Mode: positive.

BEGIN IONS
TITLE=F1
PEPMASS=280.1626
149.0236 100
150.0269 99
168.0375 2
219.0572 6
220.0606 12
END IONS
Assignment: The ion is C16H23O4+. The selected precursor is its M+1 isotope peak. Retention 635 s.

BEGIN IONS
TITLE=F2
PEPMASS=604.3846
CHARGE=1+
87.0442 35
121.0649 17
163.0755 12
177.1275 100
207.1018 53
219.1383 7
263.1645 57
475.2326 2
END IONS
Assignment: Likely Cc1cc(CCC(=O)OCCOCCOCCOC(=O)CCc2cc(C)c(O)c(C(C)(C)C)c2)cc(C(C)(C)C)c1O (C34H50O8, [M+NH4]+). Confidence 0.85. Retention 640 s.
Ranked candidates for C34H50O8 [M+NH4]+: Cc1cc(CCC(=O)OCCOCCOCCOC(=O)CCc2cc(C)c(O)c(C(C)(C)C)c2)cc(C(C)(C)C)c1O 0.85; something else 0.15
Peak formulas, by exact mass: 263.1645 C16H23O3+; 219.1383 C14H19O2+; 207.1018 C12H15O3+; 177.1275 C12H17O+; 163.0755 C10H11O2+; 121.0649 C8H9O+; 87.0442 C4H7O2+

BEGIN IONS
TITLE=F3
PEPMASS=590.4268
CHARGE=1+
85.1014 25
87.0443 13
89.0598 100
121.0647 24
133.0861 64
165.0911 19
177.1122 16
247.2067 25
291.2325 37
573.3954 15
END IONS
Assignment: [M+NH4]+ of C31H56O9; a weak lead is CCCCCCCCCc1ccc(OCCOCCOCCOCCOCCOCCOCCOCCO)cc1 or something close to it. Class: Phenol ethers. Confidence 0.52. Retention 641 s.
Ranked candidates for C31H56O9 [M+NH4]+: CCCCCCCCCc1ccc(OCCOCCOCCOCCOCCOCCOCCOCCO)cc1 0.30; CCCCCCC(C)(C)c1ccc(OCCOCCOCCOCCOCCOCCOCCOCCO)cc1 0.20; something else 0.50
Peak formulas, by exact mass: 291.2325 C19H31O2+; 247.2067 C17H27O+; 165.0911 C10H13O2+; 121.0647 C8H9O+; 87.0443 C4H7O2+; 85.1014 C6H13+

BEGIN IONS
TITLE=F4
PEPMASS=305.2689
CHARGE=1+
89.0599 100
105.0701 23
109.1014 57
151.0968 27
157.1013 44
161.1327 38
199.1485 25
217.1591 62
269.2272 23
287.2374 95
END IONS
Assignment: [M+H]+ of C17H36O4; a weak lead is 2-[2-(2-undecoxyethoxy)ethoxy]ethanol, CCCCCCCCCCCOCCOCCOCCO or something close to it. Class: Organooxygen compounds. Confidence 0.57. Retention 641 s.
Ranked candidates for C17H36O4 [M+H]+: 2-[2-(2-undecoxyethoxy)ethoxy]ethanol, CCCCCCCCCCCOCCOCCOCCO 0.57; 2-[2-[2-(8-methyldecoxy)ethoxy]ethoxy]ethanol, CCC(C)CCCCCCCOCCOCCOCCO 0.04; something else 0.39
Peak formulas, by exact mass: 161.1327 C12H17+; 151.0968 C6H15O4+; 109.1014 C8H13+; 105.0701 C8H9+

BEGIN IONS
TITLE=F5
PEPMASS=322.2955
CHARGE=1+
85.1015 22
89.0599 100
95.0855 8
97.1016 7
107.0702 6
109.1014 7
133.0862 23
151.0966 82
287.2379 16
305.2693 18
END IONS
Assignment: [M+NH4]+ of C17H36O4; a weak lead is 2-[2-(2-undecoxyethoxy)ethoxy]ethanol, CCCCCCCCCCCOCCOCCOCCO or something close to it. Class: Organooxygen compounds. Confidence 0.68. Retention 642 s.
Ranked candidates for C17H36O4 [M+NH4]+: 2-[2-(2-undecoxyethoxy)ethoxy]ethanol, CCCCCCCCCCCOCCOCCOCCO 0.68; 2-[2-[2-(9-methyldecoxy)ethoxy]ethoxy]ethanol, CC(C)CCCCCCCCOCCOCCOCCO 0.07; something else 0.25
Peak formulas, by exact mass: 305.2693 C17H37O4+ (NH3 lost); 151.0966 C6H15O4+; 109.1014 C8H13+; 107.0702 C4H11O3+; 97.1016 C7H13+; 95.0855 C7H11+; 85.1015 C6H13+

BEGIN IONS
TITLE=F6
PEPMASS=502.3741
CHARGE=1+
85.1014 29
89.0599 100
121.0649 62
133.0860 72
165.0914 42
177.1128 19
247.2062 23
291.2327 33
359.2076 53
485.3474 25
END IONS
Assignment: [M+NH4]+ of C27H48O7; a weak lead is CCCCCCCCCc1ccc(OCCOCCOCCOCCOCCOCCO)cc1 or something close to it. Class: Benzene and substituted derivatives. Confidence 0.51. Retention 643 s.
Ranked candidates for C27H48O7 [M+NH4]+: CCCCCCC(C)(C)c1ccc(OCCOCCOCCOCCOCCOCCO)cc1 0.21; CCCCCCCCCc1ccc(OCCOCCOCCOCCOCCOCCO)cc1 0.14; something else 0.65
Peak formulas, by exact mass: 485.3474 C27H49O7+ (NH3 lost); 359.2076 C18H31O7+; 247.2062 C17H27O+; 165.0914 C10H13O2+; 121.0649 C8H9O+; 85.1014 C6H13+

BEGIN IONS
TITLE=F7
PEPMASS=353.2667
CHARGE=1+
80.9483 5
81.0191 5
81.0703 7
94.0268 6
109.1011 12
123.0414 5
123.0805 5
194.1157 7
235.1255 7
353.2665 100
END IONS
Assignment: Ion formula probably C19H38NaO4+. A better scan would help confirm this. Confidence 0.74. Retention 643 s.
Peak formulas, by exact mass: 353.2665 precursor; 123.0805 C8H11O+; 123.0414 C5H8NaO2+; 109.1011 C8H13+; 81.0703 C6H9+; 81.0191 CH5O4+

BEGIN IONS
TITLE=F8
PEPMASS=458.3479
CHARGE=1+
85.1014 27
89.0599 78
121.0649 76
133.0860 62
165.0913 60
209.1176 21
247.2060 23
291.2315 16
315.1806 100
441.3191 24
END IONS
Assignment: [M+NH4]+ of C25H44O6; a weak lead is CCCCCCCCCc1ccc(OCCOCCOCCOCCOCCO)cc1 or something close to it. Class: Benzene and substituted derivatives. Confidence 0.51. Retention 644 s.
Ranked candidates for C25H44O6 [M+NH4]+: CCCCCCC(C)(C)c1ccc(OCCOCCOCCOCCOCCO)cc1 0.28; CCCCCCCCCc1ccc(OCCOCCOCCOCCOCCO)cc1 0.14; something else 0.58
Peak formulas, by exact mass: 315.1806 C16H27O6+; 247.2060 C17H27O+; 209.1176 C12H17O3+; 165.0913 C10H13O2+; 121.0649 C8H9O+; 85.1014 C6H13+

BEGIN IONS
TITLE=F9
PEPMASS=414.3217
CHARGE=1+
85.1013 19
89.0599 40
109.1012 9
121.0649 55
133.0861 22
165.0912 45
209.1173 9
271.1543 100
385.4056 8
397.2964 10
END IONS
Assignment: C23H44NO5+; most likely C23H40O5 as [M+NH4]+. No structure assigned. Confidence 0.98. Retention 645 s.
Ranked candidates for C23H40O5 [M+NH4]+: CCCCCCC(C)(C)c1ccc(OCCOCCOCCOCCO)cc1 0.30; something else 0.70
Peak formulas, by exact mass: 397.2964 C23H41O5+ (NH3 lost); 271.1543 C14H23O5+; 209.1173 C12H17O3+; 165.0912 C10H13O2+; 121.0649 C8H9O+; 109.1012 C8H13+; 85.1013 C6H13+

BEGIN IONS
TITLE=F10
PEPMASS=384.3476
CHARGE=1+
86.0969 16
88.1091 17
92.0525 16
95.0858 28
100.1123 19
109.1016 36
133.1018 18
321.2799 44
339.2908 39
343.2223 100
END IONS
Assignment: The ion is C23H46NO3+. Class: Carboxylic acids and derivatives. Confidence 0.98. Retention 648 s.
Ranked candidates for C23H45NO3 [M+H]+: 2-(heptadecanoylamino)-4-methylpentanoic acid, CCCCCCCCCCCCCCCCC(=O)NC(CC(C)C)C(=O)O (in silico) 0.11; N-Stearoyl valine, CCCCCCCCCCCCCCCCCC(=O)NC(C(=O)O)C(C)C 0.08; 2-(hexadecanoylamino)heptanoic acid, CCCCCCCCCCCCCCCC(=O)NC(CCCCC)C(=O)O 0.04; 2-(heptadecanoylamino)-3-methylpentanoic acid, CCCCCCCCCCCCCCCCC(=O)NC(C(=O)O)C(C)CC (in silico) 0.03; Ala-C20:0, CCCCCCCCCCCCCCCCCCCC(=O)NC(C)C(=O)O (in silico) 0.03; something else 0.71
Peak formulas, by exact mass: 339.2908 C21H39O3+ (C2H7N lost); 321.2799 C21H37O2+ (C2H9NO lost); 133.1018 C10H13+; 109.1016 C8H13+; 100.1123 C6H14N+; 95.0858 C7H11+; 86.0969 C5H12N+

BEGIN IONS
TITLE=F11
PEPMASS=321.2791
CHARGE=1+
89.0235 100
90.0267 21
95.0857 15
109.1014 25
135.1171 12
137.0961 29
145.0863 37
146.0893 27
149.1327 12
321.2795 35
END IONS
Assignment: C21H37O2+; most likely C21H36O2 as [M+H]+. No structure assigned. Retention 648 s.

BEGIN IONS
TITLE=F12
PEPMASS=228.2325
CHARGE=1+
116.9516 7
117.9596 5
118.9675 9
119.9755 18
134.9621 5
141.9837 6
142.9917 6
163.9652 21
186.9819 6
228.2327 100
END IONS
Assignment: The ion is C14H30NO+. Retention 649 s.

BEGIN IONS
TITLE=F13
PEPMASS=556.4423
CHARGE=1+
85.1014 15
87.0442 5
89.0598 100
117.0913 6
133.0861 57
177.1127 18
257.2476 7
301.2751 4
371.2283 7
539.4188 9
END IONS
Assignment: [M+NH4]+ of C28H58O9; a weak lead is Octaethylene glycol monododecyl ether, CCCCCCCCCCCCOCCOCCOCCOCCOCCOCCOCCOCCO or something close to it. Class: Organooxygen compounds. Confidence 0.58. Retention 652 s.
Ranked candidates for C28H58O9 [M+NH4]+: Octaethylene glycol monododecyl ether, CCCCCCCCCCCCOCCOCCOCCOCCOCCOCCOCCOCCO 0.58; something else 0.42
Peak formulas, by exact mass: 371.2283 C16H35O9+; 257.2476 C16H33O2+; 177.1127 C8H17O4+; 133.0861 C6H13O3+; 117.0913 C6H13O2+; 89.0598 C4H9O2+; 87.0442 C4H7O2+; 85.1014 C6H13+

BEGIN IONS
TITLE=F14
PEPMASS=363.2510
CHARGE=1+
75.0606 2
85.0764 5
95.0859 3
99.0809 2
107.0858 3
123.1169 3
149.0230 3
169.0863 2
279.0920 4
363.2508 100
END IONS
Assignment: Ion formula probably C20H36NaO4+. A better scan would help confirm this. Retention 652 s.

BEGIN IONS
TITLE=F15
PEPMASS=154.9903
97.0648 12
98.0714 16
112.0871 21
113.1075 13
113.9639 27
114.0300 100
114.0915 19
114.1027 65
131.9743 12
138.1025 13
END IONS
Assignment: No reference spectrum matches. No confident formula. Retention 653 s.

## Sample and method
Source given for the study: environmental samples
Instrument: Q Exactive
Sample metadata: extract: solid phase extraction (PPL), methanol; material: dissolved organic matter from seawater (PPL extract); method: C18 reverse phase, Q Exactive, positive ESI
Dataset: Lab ETNP 2017 and 2018
Tags: DOM, marine metabolomes
Accession: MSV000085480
